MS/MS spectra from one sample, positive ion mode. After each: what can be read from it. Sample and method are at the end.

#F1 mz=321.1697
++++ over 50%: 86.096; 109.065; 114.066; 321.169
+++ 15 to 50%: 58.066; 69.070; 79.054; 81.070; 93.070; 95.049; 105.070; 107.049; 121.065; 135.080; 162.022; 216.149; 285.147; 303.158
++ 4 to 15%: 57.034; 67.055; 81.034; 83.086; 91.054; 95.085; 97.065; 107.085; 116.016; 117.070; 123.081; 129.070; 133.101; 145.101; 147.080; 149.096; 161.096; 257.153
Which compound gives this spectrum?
Precursor loses H2O to 303.158, CH2O2 + H2O to 257.153. Fragments with one fitting formula: 149.096 C10H13O+, 147.080 C10H11O+, 135.080 C9H11O+, 133.101 C10H13+, 123.081 C8H11O+, 121.065 C8H9O+, 117.070 C9H9+, 114.066 C4H8N3O+, 109.065 C7H9O+, 107.085 C8H11+, 107.049 C7H7O+, 105.070 C8H9+, 97.065 C6H9O+, 95.085 C7H11+, 95.049 C6H7O+, 93.070 C7H9+, 91.054 C7H7+, 86.096 C5H12N+, 83.086 C6H11+, 81.070 C6H9+, 81.034 C5H5O+, 79.054 C6H7+, 69.070 C5H9+, 67.055 C5H7+, 58.066 C3H8N+. Observed at 3.5 min.

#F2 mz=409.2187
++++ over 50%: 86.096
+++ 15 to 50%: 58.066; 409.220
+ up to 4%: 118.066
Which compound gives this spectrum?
Fragments with one fitting formula: 86.096 C5H12N+, 58.066 C3H8N+. Observed at 3.7 min.

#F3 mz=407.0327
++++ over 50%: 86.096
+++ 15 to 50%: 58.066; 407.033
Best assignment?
C15H25Br2N2O+; most likely C15H24Br2N2O as [M+H]+. No structure assigned. Observed at 3.8 min.
Peaks:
407.033 precursor
86.096 C5H12N+
58.066 C3H8N+
Chance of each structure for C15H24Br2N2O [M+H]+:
0.46 Aplysamine-1, CN(C)CCCOc1c(Br)cc(CCN(C)C)cc1Br
0.54 other

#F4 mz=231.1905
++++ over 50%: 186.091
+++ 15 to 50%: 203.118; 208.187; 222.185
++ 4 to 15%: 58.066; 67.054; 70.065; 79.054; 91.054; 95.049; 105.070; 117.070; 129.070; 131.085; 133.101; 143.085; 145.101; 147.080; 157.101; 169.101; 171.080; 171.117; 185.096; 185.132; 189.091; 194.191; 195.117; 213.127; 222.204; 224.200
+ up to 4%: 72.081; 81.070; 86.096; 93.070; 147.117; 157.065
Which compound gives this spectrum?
Fragments with one fitting formula: 58.066 C3H8N+. Observed at 3.9 min.

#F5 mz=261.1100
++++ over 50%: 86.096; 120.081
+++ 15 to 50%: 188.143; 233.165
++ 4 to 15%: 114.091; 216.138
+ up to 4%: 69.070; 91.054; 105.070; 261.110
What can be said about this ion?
Fragments with one fitting formula: 120.081 C8H10N+, 114.091 C6H12NO+, 86.096 C5H12N+. Observed at 3.7 min.

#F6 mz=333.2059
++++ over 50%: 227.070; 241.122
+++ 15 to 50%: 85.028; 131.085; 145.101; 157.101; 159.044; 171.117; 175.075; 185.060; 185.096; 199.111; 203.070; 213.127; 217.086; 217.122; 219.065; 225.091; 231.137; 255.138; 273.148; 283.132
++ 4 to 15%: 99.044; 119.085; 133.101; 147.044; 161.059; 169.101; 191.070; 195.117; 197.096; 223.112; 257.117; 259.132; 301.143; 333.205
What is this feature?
Best ion formula, uncertain: C20H29O4+. Observed at 3.6 min.
Peaks:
333.205 precursor
273.148 C17H21O3+
259.132 C16H19O3+
255.138 C17H19O2+
231.137 C15H19O2+
219.065 C12H11O4+
217.122 C14H17O2+
217.086 C13H13O3+
213.127 C15H17O+
203.070 C12H11O3+
199.111 C14H15O+
191.070 C11H11O3+
185.096 C13H13O+
175.075 C11H11O2+
171.117 C13H15+
169.101 C13H13+
161.059 C10H9O2+
159.044 C10H7O2+
157.101 C12H13+
147.044 C9H7O2+
133.101 C10H13+
131.085 C10H11+
119.085 C9H11+
99.044 C5H7O2+
85.028 C4H5O2+

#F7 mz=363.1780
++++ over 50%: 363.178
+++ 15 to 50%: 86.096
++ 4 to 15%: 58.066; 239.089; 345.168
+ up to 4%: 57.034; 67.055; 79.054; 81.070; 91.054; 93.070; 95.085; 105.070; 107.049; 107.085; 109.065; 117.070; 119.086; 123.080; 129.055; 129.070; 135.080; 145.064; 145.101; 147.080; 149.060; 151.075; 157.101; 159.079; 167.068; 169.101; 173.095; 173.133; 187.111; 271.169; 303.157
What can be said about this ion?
Precursor loses H2O to 345.168. Fragments with one fitting formula: 109.065 C7H9O+, 107.049 C7H7O+, 95.085 C7H11+, 93.070 C7H9+, 91.054 C7H7+, 86.096 C5H12N+, 81.070 C6H9+, 79.054 C6H7+, 58.066 C3H8N+. Observed at 3.8 min.

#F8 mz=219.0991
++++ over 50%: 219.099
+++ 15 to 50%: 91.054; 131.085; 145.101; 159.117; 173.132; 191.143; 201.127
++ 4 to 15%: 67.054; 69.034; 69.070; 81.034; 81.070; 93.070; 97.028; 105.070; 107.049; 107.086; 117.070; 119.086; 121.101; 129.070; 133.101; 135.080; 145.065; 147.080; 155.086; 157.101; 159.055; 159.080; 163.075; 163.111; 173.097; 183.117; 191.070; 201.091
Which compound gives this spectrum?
Best ion formula, uncertain: C11H16NaO3+. This ion alone may not settle the call. Observed at 3.8 min.
Peaks:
219.099 precursor
163.075 C10H11O2+
159.080 C11H11O+
147.080 C10H11O+
145.065 C10H9O+
135.080 C9H11O+
133.101 C10H13+
131.085 C10H11+
129.070 C10H9+
121.101 C9H13+
119.086 C9H11+
117.070 C9H9+
107.086 C8H11+
107.049 C7H7O+
105.070 C8H9+
97.028 C5H5O2+
93.070 C7H9+
91.054 C7H7+
81.070 C6H9+
81.034 C5H5O+
69.070 C5H9+
69.034 C4H5O+
67.054 C5H7+

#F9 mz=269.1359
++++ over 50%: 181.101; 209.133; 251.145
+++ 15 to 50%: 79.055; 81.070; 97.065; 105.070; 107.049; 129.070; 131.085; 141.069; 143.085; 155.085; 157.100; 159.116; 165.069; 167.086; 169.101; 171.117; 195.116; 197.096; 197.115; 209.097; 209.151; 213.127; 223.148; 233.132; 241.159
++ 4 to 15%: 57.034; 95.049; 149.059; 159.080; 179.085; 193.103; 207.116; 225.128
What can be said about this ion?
Fragments with one fitting formula: 171.117 C13H15+, 169.101 C13H13+, 167.086 C13H11+, 159.116 C12H15+, 143.085 C11H11+, 131.085 C10H11+, 129.070 C10H9+, 105.070 C8H9+, 97.065 C6H9O+, 81.070 C6H9+, 79.055 C6H7+. Observed at 3.7 min.

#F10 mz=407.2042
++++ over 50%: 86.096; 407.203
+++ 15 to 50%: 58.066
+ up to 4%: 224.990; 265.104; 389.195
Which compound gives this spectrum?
Formula candidates: C21H26F3N4O+ 0.69. Top candidate: [M+H]+ of C21H25F3N4O. Under C21H26F3N4O+: peaks explained: 389.195 C21H24F3N4+, 86.096 C5H12N+, 58.066 C3H8N+. Observed at 3.5 min.

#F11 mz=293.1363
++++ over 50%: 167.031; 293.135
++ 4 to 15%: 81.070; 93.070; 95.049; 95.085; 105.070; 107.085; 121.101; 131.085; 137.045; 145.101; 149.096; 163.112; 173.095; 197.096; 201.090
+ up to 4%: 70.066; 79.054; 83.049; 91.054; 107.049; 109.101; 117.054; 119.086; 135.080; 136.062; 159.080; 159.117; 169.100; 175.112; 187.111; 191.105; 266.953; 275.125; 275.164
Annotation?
Best ion formula, uncertain: C14H22NaO5+. This ion alone may not settle the call. Observed at 3.6 min.
Peaks:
293.135 precursor
275.125 C14H20NaO4+
197.096 C14H13O+
187.111 C13H15O+
175.112 C12H15O+
173.095 C12H13O+
169.100 C13H13+
167.031 C6H8NaO4+
163.112 C11H15O+
159.117 C12H15+
159.080 C11H11O+
149.096 C10H13O+
135.080 C9H11O+
131.085 C10H11+
121.101 C9H13+
119.086 C9H11+
117.054 C5H9O3+
109.101 C8H13+
107.085 C8H11+
107.049 C7H7O+
105.070 C8H9+
95.085 C7H11+
95.049 C6H7O+
93.070 C7H9+
91.054 C7H7+
83.049 C5H7O+
81.070 C6H9+
79.054 C6H7+

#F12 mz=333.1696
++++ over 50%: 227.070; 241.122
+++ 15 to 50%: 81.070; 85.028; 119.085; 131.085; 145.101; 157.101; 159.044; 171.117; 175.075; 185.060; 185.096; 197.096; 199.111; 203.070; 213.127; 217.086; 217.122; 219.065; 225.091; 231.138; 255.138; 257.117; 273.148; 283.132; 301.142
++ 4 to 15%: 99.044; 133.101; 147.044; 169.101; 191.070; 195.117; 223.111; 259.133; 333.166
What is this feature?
Ion formula C19H25O5+; adduct and structure open. Observed at 3.5 min.
Peaks:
333.166 precursor
301.142 C18H21O4+
283.132 C18H19O3+
273.148 C17H21O3+
259.133 C16H19O3+
257.117 C16H17O3+
255.138 C17H19O2+
241.122 C16H17O2+
231.138 C15H19O2+
223.111 C16H15O+
219.065 C12H11O4+
217.122 C14H17O2+
217.086 C13H13O3+
213.127 C15H17O+
203.070 C12H11O3+
199.111 C14H15O+
197.096 C14H13O+
195.117 C15H15+
191.070 C11H11O3+
185.096 C13H13O+
185.060 C12H9O2+
175.075 C11H11O2+
171.117 C13H15+
169.101 C13H13+
159.044 C10H7O2+
157.101 C12H13+
147.044 C9H7O2+
133.101 C10H13+
131.085 C10H11+
119.085 C9H11+
99.044 C5H7O2+
85.028 C4H5O2+
81.070 C6H9+

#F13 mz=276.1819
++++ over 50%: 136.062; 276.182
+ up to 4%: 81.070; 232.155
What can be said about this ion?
Best ion formula, uncertain: C14H22N5O+. Likely class: Imidazopyrimidines. Observed at 3.7 min.
Peaks:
276.182 precursor
136.062 C5H6N5+
Chance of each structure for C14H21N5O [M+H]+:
0.17 3-(6-aminopurin-9-yl)non-5-en-2-ol, CCCC=CCC(C(C)O)n1cnc2c(N)ncnc21
0.83 other

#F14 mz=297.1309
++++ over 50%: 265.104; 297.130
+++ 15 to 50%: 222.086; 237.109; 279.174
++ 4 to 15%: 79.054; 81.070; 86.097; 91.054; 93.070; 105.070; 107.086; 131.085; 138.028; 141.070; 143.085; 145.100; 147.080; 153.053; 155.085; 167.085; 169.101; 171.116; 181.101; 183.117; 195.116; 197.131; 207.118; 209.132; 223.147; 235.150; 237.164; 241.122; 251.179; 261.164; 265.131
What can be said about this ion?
Precursor loses CH4O to 265.104, C2H4O2 to 237.109. Fragments with one fitting formula: 171.116 C13H15+, 169.101 C13H13+, 155.085 C12H11+, 143.085 C11H11+, 141.070 C11H9+, 131.085 C10H11+, 107.086 C8H11+, 105.070 C8H9+, 93.070 C7H9+, 91.054 C7H7+, 86.097 C5H12N+, 81.070 C6H9+, 79.054 C6H7+. Observed at 3.6 min.

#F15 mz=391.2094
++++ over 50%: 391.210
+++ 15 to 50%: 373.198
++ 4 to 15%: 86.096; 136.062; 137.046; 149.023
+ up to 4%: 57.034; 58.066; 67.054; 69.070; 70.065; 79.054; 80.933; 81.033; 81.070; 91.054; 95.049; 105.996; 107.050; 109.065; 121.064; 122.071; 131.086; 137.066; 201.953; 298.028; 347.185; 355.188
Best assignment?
Precursor loses H2O to 373.198. Fragments with one fitting formula: 137.046 C5H5N4O+, 136.062 C5H6N5+, 131.086 C10H11+, 122.071 C6H8N3+, 121.064 C8H9O+, 109.065 C7H9O+, 95.049 C6H7O+, 91.054 C7H7+, 86.096 C5H12N+, 81.070 C6H9+, 81.033 C5H5O+, 79.054 C6H7+, 70.065 C4H8N+, 69.070 C5H9+, 67.054 C5H7+. Formula candidates: C18H27N6O4+ 0.35. Observed at 3.5 min.

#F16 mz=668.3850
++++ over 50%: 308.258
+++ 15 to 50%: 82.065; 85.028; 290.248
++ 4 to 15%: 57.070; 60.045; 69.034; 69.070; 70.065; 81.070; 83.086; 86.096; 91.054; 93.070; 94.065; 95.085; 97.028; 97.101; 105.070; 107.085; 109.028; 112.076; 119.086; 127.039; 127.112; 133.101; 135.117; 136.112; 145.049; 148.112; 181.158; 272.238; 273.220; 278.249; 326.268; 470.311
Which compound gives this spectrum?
C31H58NO14+; most likely C31H57NO14 as [M+H]+. No structure assigned. Observed at 3.7 min.
Peaks:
470.311 C25H44NO7+
326.268 C19H36NO3+
308.258 C19H34NO2+
290.248 C19H32NO+
273.220 C19H29O+
272.238 C19H30N+
181.158 C12H21O+
148.112 C10H14N+
145.049 C6H9O4+
136.112 C9H14N+
135.117 C10H15+
133.101 C10H13+
127.112 C8H15O+
127.039 C6H7O3+
119.086 C9H11+
112.076 C6H10NO+
109.028 C6H5O2+
107.085 C8H11+
105.070 C8H9+
97.101 C7H13+
97.028 C5H5O2+
95.085 C7H11+
94.065 C6H8N+
93.070 C7H9+
91.054 C7H7+
86.096 C5H12N+
85.028 C4H5O2+
83.086 C6H11+
82.065 C5H8N+
81.070 C6H9+
70.065 C4H8N+
69.070 C5H9+
69.034 C4H5O+
60.045 C2H6NO+
57.070 C4H9+

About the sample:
Source given for the study: environmental samples
Mass spectrometer: Q Exactive
Preparation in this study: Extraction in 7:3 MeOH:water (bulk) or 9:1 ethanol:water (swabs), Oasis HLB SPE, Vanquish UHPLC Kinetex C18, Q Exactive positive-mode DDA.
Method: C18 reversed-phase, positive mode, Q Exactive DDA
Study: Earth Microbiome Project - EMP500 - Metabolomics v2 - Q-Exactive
